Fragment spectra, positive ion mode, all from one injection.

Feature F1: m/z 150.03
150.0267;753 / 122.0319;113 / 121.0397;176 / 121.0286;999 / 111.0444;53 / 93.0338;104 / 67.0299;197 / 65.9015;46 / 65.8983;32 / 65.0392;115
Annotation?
Low-mass fragments fit 111.0444 C6H7O2+, 93.0338 C6H5O+. Retention time: 0.3 min.

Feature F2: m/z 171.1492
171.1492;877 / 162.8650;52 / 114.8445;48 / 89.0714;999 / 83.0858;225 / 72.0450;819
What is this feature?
Low-mass fragments fit 89.0714 C3H9N2O+, 83.0858 C6H11+, 72.0450 C3H6NO+. Retention time: 0.5 min.

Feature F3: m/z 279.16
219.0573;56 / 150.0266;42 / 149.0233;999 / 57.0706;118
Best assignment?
Not annotated. Retention time: 0.6 min.

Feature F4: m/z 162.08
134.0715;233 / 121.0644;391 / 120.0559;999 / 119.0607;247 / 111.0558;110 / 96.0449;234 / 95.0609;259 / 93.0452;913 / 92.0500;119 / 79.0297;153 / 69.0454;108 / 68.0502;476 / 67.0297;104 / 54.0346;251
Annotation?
Low-mass fragments fit 119.0607 C7H7N2+, 96.0449 C5H6NO+, 95.0609 C5H7N2+, 93.0452 C5H5N2+, 92.0500 C6H6N+, 79.0297 C4H3N2+, 69.0454 C3H5N2+, 68.0502 C4H6N+, 67.0297 C3H3N2+. Retention time: 0.6 min.

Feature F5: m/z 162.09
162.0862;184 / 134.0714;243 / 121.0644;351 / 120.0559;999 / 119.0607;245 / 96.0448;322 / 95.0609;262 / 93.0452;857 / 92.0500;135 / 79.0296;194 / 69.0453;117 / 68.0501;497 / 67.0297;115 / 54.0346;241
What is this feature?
Low-mass fragments fit 134.0714 C7H8N3+, 120.0559 C6H6N3+, 119.0607 C7H7N2+, 96.0448 C5H6NO+, 95.0609 C5H7N2+, 93.0452 C5H5N2+, 92.0500 C6H6N+, 68.0501 C4H6N+. Retention time: 0.8 min.

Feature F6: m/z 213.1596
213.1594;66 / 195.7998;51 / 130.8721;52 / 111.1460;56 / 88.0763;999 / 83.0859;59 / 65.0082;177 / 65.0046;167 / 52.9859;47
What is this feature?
Low-mass fragments fit 88.0763 C4H10NO+, 83.0859 C6H11+. Retention time: 0.8 min.

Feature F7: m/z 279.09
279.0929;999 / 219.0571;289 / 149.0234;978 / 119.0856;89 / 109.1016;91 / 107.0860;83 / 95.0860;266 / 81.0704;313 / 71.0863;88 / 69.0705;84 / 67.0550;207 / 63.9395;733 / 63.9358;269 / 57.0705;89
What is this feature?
Low-mass fragments fit 119.0856 C9H11+, 109.1016 C8H13+, 107.0860 C8H11+, 95.0860 C7H11+, 81.0704 C6H9+, 71.0863 C5H11+, 69.0705 C5H9+, 57.0705 C4H9+. Retention time: 0.8 min.

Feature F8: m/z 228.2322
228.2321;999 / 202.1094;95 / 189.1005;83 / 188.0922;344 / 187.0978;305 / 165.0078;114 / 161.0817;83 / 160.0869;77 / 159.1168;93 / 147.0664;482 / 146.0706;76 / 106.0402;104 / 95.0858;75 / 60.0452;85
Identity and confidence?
No annotation. Retention time: 0.8 min.

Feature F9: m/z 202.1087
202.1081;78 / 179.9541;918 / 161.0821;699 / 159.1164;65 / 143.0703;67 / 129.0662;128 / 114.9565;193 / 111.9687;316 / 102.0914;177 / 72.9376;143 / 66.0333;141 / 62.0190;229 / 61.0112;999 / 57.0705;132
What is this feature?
Low-mass fragments fit 161.0821 C8H9N4+, 143.0703 C7H11O3+, 102.0914 C5H12NO+, 57.0705 C4H9+. Retention time: 0.8 min.

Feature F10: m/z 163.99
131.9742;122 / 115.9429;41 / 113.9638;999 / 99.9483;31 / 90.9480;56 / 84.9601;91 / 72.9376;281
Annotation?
Likely inorganic or metal-containing ion. Retention time: 0.8 min.

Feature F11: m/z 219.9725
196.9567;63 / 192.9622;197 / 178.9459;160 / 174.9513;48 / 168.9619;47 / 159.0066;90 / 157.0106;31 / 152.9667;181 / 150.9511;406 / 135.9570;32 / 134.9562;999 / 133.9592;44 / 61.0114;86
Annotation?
Likely inorganic or metal-containing ion. Retention time: 0.8 min.

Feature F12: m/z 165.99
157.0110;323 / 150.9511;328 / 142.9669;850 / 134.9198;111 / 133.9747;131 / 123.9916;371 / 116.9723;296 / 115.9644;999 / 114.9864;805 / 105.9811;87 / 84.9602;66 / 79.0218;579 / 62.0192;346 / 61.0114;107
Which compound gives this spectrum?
Likely inorganic or metal-containing ion. Retention time: 0.9 min.

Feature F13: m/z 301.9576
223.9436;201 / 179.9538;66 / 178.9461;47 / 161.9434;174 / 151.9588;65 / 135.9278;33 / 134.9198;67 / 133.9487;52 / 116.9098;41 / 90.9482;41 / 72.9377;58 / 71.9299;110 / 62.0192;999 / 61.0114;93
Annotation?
Likely inorganic or metal-containing ion. Retention time: 0.9 min.

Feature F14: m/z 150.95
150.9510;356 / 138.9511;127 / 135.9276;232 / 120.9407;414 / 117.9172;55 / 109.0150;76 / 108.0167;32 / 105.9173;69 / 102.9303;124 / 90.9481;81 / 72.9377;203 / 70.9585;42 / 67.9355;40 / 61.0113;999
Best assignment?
Likely inorganic or metal-containing ion. Retention time: 0.9 min.

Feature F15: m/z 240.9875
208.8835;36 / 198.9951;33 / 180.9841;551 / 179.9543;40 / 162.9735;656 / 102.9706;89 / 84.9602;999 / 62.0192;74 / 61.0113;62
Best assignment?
Likely inorganic or metal-containing ion. This scan alone may not settle the call. Retention time: 0.9 min.

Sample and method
Organism: Euphorbiaceae
Acquired on: Q-Exactive Plus
Preparation in this study: Crude EtOAc extracts of plant material; LC-MS/MS on Q-Exactive Plus, data-dependent MS2, positive ionisation.
Study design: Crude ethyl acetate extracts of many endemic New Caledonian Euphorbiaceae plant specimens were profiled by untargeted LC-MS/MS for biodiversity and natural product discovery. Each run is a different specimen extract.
Setting: New Caledonia
Material: plant crude extract
Extract: ethyl acetate
Method: Q-Exactive Plus, ddMS2, positive mode
Title: New Caledonian Euphorbiaceae part2
Accession: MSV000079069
